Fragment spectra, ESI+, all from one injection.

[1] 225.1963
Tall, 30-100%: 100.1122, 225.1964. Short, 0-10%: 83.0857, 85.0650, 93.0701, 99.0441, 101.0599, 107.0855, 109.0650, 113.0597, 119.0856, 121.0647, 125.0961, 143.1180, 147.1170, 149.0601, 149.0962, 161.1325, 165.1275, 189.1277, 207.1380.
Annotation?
Tentatively Dicyclohexylurea, O=C(NC1CCCCC1)NC1CCCCC1 (C13H24N2O, [M+H]+). Estimated probability 0.69. RT = 8.6 min.
Peak assignments: 225.1964 C13H25N2O+ precursor; 165.1275 C11H17O+ (C2H8N2 lost); 161.1325 C12H17+ (CH8N2O lost); 147.1170 C11H15+ (C2H10N2O lost); 143.1180 C7H15N2O+ (C6H10 lost); 125.0961 C8H13O+; 121.0647 C8H9O+; 119.0856 C9H11+; 109.0650 C7H9O+; 107.0855 C8H11+; 100.1122 C6H14N+; 93.0701 C7H9+; 85.0650 C5H9O+; 83.0857 C6H11+
Structure candidates for C13H24N2O [M+H]+, most likely first: 0.69 Dicyclohexylurea, O=C(NC1CCCCC1)NC1CCCCC1; 0.31 not listed

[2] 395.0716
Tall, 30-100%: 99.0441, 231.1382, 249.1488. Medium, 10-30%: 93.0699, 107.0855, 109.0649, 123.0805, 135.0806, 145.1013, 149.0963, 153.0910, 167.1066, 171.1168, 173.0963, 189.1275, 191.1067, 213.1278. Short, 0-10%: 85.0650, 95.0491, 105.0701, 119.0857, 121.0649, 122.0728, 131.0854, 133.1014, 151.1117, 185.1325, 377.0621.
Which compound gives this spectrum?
Small ions: 171.1168 C13H15+, 151.1117 C10H15O+, 145.1013 C11H13+, 135.0806 C9H11O+, 131.0854 C10H11+, 121.0649 C8H9O+, 119.0857 C9H11+, 109.0649 C7H9O+, 107.0855 C8H11+, 105.0701 C8H9+, 99.0441 C5H7O2+, 95.0491 C6H7O+, 93.0699 C7H9+, 85.0650 C5H9O+. No confident formula. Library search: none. RT = 8.5 min

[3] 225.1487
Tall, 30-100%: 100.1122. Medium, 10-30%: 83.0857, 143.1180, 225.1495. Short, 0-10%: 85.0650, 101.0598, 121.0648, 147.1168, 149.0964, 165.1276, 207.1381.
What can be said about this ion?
Ion C13H21O3+, likely [M+H]+ of C13H20O3; structure open. RT = 8.6 min

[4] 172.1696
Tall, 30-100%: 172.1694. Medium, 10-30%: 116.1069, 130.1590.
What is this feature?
Ion C10H22NO+, likely [M+H]+ of C10H21NO; structure open. Estimated probability 0.99. RT = 8.5 min.
Peak assignments: 172.1694 C10H22NO+ precursor; 130.1590 C8H20N+ (C2H2O lost); 116.1069 C6H14NO+ (C4H8 lost)
Structure candidates for C10H21NO [M+H]+, most likely first: 0.39 N,N-Dibutylacetamide, CCCCN(CCCC)C(C)=O; 0.61 not listed

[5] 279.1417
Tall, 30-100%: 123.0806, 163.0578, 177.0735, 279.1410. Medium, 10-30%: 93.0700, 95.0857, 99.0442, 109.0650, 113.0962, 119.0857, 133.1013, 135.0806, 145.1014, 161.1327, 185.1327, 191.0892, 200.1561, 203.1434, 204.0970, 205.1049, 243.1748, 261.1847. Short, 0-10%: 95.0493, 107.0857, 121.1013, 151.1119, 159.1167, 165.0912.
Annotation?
Candidate ion formulas, none certain: C16H23O2S+, score 0.74. Assuming C16H23O2S+: main product ions: 205.1049 C13H17S+, 203.1434 C14H19O+, 191.0892 C12H15S+, 185.1327 C14H17+, 177.0735 C11H13S+, 165.0912 C10H13O2+, 163.0578 C10H11S+, 161.1327 C12H17+, 159.1167 C12H15+, 151.1119 C10H15O+, 145.1014 C11H13+, 135.0806 C9H11O+, 119.0857 C9H11+, 113.0962 C7H13O+, 109.0650 C7H9O+, 107.0857 C8H11+, 99.0442 C5H7O2+, 95.0857 C7H11+, 95.0493 C6H7O+, 93.0700 C7H9+. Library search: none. RT = 8.6 min

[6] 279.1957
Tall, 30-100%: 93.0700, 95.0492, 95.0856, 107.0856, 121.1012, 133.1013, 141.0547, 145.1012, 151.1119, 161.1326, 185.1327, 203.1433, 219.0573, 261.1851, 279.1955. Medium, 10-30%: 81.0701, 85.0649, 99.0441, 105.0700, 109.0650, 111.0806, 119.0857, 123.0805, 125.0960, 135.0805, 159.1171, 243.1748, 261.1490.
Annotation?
Composition C17H27O3+; not identified further. Estimated probability 1.00. RT = 8.5 min.
Peak assignments: 279.1955 C17H27O3+ precursor; 261.1851 C17H25O2+ (H2O lost); 243.1748 C17H23O+ (2 H2O lost); 203.1433 C14H19O+ (C3H8O2 lost); 185.1327 C14H17+ (C3H10O3 lost); 161.1326 C12H17+; 159.1171 C12H15+; 151.1119 C10H15O+; 145.1012 C11H13+; 141.0547 C7H9O3+; 135.0805 C9H11O+; 125.0960 C8H13O+; 119.0857 C9H11+; 111.0806 C7H11O+; 109.0650 C7H9O+; 107.0856 C8H11+; 105.0700 C8H9+; 99.0441 C5H7O2+; 95.0856 C7H11+; 95.0492 C6H7O+; 93.0700 C7H9+; 85.0649 C5H9O+; 81.0701 C6H9+

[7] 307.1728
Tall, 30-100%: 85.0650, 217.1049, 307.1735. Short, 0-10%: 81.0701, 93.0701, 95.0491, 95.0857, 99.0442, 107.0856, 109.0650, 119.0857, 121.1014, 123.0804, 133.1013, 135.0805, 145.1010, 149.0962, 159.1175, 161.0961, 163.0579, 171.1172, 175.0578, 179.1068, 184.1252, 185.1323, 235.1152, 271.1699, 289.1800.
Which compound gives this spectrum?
Ion formula probably C18H27O2S+. Estimated probability 0.64. RT = 8.5 min.
Peak assignments: 307.1735 C18H27O2S+ precursor; 271.1699 C18H23O2+ (H4S lost); 235.1152 C14H19OS+ (C4H8O lost); 217.1049 C14H17S+ (C4H10O2 lost); 185.1323 C14H17+; 179.1068 C11H15O2+; 175.0578 C11H11S+; 171.1172 C13H15+; 163.0579 C10H11S+; 161.0961 C11H13O+; 159.1175 C12H15+; 145.1010 C11H13+; 135.0805 C9H11O+; 119.0857 C9H11+; 109.0650 C7H9O+; 107.0856 C8H11+; 99.0442 C5H7O2+; 95.0857 C7H11+; 95.0491 C6H7O+; 93.0701 C7H9+; 85.0650 C5H9O+; 81.0701 C6H9+

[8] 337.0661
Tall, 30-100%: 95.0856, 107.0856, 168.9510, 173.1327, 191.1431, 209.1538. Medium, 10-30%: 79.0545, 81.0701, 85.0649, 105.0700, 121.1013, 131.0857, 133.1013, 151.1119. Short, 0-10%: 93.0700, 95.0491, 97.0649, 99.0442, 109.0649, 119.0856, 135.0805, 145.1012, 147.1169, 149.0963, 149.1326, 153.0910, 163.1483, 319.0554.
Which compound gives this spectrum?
Small ions: 135.0805 C9H11O+, 131.0857 C10H11+, 119.0856 C9H11+, 109.0649 C7H9O+, 107.0856 C8H11+, 105.0700 C8H9+, 99.0442 C5H7O2+, 97.0649 C6H9O+, 95.0856 C7H11+, 95.0491 C6H7O+, 93.0700 C7H9+, 85.0649 C5H9O+, 81.0701 C6H9+, 79.0545 C6H7+. No confident formula. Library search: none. RT = 8.4 min

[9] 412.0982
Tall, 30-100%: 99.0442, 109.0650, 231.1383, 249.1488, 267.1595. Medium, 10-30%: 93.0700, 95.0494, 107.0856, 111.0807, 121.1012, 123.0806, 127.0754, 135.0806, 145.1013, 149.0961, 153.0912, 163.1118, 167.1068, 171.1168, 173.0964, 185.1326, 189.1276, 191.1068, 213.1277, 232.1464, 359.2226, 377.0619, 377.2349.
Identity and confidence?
Precursor loses H2O + NH3 to 377.0619. Small ions: 171.1168 C13H15+, 167.1068 C10H15O2+, 163.1118 C11H15O+, 153.0912 C9H13O2+, 145.1013 C11H13+, 135.0806 C9H11O+, 127.0754 C7H11O2+, 111.0807 C7H11O+, 109.0650 C7H9O+, 107.0856 C8H11+, 99.0442 C5H7O2+, 95.0494 C6H7O+, 93.0700 C7H9+. Candidate ion formulas, none certain: C19H23ClNO5S+, score 0.28. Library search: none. RT = 8.5 min

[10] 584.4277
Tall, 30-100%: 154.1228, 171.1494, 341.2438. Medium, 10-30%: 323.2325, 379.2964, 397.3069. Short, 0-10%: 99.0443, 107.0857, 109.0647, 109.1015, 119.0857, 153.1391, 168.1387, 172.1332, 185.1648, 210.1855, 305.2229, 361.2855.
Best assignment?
Ion formula probably C31H58N3O7+. Estimated probability 0.62. RT = 8.5 min.
Peak assignments: 397.3069 C22H41N2O4+; 379.2964 C22H39N2O3+; 361.2855 C22H37N2O2+; 341.2438 C18H33N2O4+; 323.2325 C18H31N2O3+; 305.2229 C18H29N2O2+; 210.1855 C13H24NO+; 185.1648 C10H21N2O+; 172.1332 C9H18NO2+; 171.1494 C9H19N2O+; 168.1387 C10H18NO+; 154.1228 C9H16NO+; 153.1391 C9H17N2+; 119.0857 C9H11+; 109.1015 C8H13+; 109.0647 C7H9O+; 107.0857 C8H11+; 99.0443 C5H7O2+

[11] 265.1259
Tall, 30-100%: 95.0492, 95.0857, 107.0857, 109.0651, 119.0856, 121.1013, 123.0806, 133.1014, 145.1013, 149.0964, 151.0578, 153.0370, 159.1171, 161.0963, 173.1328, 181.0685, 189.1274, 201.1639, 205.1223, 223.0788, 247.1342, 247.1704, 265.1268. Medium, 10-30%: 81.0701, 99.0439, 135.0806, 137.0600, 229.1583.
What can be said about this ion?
Ion formula probably C15H21O2S+. Estimated probability 0.55. RT = 8.6 min.
Peak assignments: 265.1268 C15H21O2S+ precursor; 223.0788 C12H15O2S+ (C3H6 lost); 205.1223 C13H17O2+ (C2H4S lost); 201.1639 C15H21+ (O2S lost); 189.1274 C13H17O+ (C2H4OS lost); 181.0685 C10H13OS+ (C5H8O lost); 173.1328 C13H17+ (C2H4O2S lost); 161.0963 C11H13O+; 159.1171 C12H15+; 153.0370 C8H9OS+; 151.0578 C9H11S+; 145.1013 C11H13+; 137.0600 C8H9O2+; 135.0806 C9H11O+; 119.0856 C9H11+; 109.0651 C7H9O+; 107.0857 C8H11+; 99.0439 C5H7O2+; 95.0857 C7H11+; 95.0492 C6H7O+; 81.0701 C6H9+

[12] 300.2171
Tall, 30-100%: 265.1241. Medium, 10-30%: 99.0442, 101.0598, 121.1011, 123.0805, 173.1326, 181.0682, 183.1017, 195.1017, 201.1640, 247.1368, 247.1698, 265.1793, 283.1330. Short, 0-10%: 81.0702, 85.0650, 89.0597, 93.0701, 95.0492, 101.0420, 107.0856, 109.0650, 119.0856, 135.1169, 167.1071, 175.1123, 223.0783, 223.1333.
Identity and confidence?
Ion C16H30NO4+, likely [M+NH4]+ of C16H26O4; structure open. Much of the strong signal is not assigned to this ion. RT = 8.6 min

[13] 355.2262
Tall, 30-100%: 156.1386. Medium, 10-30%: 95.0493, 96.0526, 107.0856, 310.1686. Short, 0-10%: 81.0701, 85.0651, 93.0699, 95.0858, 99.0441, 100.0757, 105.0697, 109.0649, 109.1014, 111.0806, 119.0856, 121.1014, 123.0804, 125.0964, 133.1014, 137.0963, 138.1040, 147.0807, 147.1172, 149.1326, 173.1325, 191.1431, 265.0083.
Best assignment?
Precursor loses C2H7N to 310.1686. Small ions: 156.1386 C9H18NO+, 137.0963 C9H13O+, 119.0856 C9H11+, 111.0806 C7H11O+, 109.1014 C8H13+, 109.0649 C7H9O+, 107.0856 C8H11+, 100.0757 C5H10NO+, 99.0441 C5H7O2+, 95.0858 C7H11+, 95.0493 C6H7O+, 93.0699 C7H9+, 85.0651 C5H9O+, 81.0701 C6H9+. No confident formula. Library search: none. RT = 8.5 min

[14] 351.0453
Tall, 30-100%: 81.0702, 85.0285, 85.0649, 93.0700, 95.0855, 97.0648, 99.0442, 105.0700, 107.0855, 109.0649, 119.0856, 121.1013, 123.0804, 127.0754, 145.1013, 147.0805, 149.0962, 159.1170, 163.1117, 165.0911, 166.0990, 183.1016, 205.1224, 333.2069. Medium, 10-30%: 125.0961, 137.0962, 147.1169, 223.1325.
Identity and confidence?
Small ions: 147.1169 C11H15+, 145.1013 C11H13+, 137.0962 C9H13O+, 127.0754 C7H11O2+, 125.0961 C8H13O+, 119.0856 C9H11+, 109.0649 C7H9O+, 107.0855 C8H11+, 105.0700 C8H9+, 99.0442 C5H7O2+, 97.0648 C6H9O+, 95.0855 C7H11+, 93.0700 C7H9+, 85.0649 C5H9O+, 85.0285 C4H5O2+, 81.0702 C6H9+. Candidate ion formulas, none certain: C17H16ClO4S+, score 0.21. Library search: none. RT = 8.5 min

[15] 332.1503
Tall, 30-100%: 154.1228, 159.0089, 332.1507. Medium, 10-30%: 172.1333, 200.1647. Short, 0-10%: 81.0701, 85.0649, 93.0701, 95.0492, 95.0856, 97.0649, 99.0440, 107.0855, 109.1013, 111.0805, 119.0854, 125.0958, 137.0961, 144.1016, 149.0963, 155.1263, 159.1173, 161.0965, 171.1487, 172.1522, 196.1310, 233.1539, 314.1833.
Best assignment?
Small ions: 154.1228 C9H16NO+, 137.0961 C9H13O+, 119.0854 C9H11+, 111.0805 C7H11O+, 109.1013 C8H13+, 107.0855 C8H11+, 99.0440 C5H7O2+, 97.0649 C6H9O+, 95.0856 C7H11+. Candidate ion formulas, none certain: C13H27NNaO5S+, score 0.10. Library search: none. RT = 8.5 min

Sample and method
Source given for the study: environmental samples
Acquired on: Q Exactive
Study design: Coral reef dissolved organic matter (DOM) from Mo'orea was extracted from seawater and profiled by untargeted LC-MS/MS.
Method: Q Exactive LC-MS/MS, PPL extract
Setting: coral reef, Mo'orea
Material: seawater DOM (PPL extract)
Project: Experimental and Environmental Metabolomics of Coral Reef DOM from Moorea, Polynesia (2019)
